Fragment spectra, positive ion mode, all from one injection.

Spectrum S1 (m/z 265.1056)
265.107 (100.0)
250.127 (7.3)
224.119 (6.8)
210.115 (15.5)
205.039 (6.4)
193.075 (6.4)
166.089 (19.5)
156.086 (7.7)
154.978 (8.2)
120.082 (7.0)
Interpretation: No annotation. Observed at 3.4 min.

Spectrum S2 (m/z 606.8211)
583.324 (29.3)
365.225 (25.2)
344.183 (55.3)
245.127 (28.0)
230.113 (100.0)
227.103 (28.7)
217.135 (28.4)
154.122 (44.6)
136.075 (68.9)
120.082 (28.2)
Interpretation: Not annotated. Observed at 3.4 min.

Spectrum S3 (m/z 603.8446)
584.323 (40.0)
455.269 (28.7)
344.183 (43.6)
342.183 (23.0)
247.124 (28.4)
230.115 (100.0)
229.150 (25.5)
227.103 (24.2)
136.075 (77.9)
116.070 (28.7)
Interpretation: Fragments with one fitting formula: 116.070 C5H10NO2+. Observed at 3.4 min.

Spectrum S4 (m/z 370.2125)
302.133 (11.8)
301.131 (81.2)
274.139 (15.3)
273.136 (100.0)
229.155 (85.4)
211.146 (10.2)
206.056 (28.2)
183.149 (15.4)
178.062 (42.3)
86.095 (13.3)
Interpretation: Fragments with one fitting formula: 86.095 C5H12N+. Tentative formulas, best first: C21H28N3O3+, score 0.21. Observed at 3.4 min.

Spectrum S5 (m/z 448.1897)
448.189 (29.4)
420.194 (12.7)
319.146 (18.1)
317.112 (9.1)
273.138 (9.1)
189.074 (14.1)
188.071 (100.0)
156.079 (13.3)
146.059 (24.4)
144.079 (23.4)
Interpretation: Best ion formula, uncertain: C25H26N3O5+. A better scan would help confirm this. Observed at 3.4 min.
Fragment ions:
448.189 precursor
420.194 C24H26N3O4+ loss of CO
319.146 C20H19N2O2+
317.112 C16H17N2O5+
273.138 C19H17N2+
188.071 C11H10NO2+
156.079 C11H10N+
146.059 C9H8NO+
144.079 C10H10N+

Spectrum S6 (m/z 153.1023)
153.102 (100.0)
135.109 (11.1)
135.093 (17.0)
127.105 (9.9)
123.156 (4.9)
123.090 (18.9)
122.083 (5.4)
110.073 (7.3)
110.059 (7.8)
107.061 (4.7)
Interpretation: Ion C8H13N2O+, likely [M+H]+ of C8H12N2O; structure open. Observed at 3.5 min.

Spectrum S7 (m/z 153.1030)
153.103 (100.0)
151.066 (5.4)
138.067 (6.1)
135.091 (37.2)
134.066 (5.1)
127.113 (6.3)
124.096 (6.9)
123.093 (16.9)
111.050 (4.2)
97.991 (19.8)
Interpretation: Best ion formula, uncertain: C8H13N2O+. Observed at 3.5 min.

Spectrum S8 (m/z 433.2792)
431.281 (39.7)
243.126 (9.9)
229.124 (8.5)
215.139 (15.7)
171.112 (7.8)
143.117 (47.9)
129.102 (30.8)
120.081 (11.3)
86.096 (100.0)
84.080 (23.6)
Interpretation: Fragments with one fitting formula: 120.081 C8H10N+, 86.096 C5H12N+, 84.080 C5H10N+. Commonly read as 86.096 (leucine or isoleucine immonium), 84.080 (lysine or pipecolate immonium), though other structures fit. Observed at 3.5 min.

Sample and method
Source: Staphylococcus haemolyticus
Mass spectrometer: maXis 4G
Preparation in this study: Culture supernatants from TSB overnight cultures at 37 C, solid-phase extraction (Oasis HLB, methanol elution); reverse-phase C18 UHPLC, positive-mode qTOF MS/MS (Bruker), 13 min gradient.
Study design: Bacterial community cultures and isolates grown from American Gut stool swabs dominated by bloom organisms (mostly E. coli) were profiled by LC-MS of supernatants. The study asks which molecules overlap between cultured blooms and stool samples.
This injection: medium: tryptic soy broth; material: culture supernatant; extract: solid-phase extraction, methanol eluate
Study: AMG Bloom Attack
Accession: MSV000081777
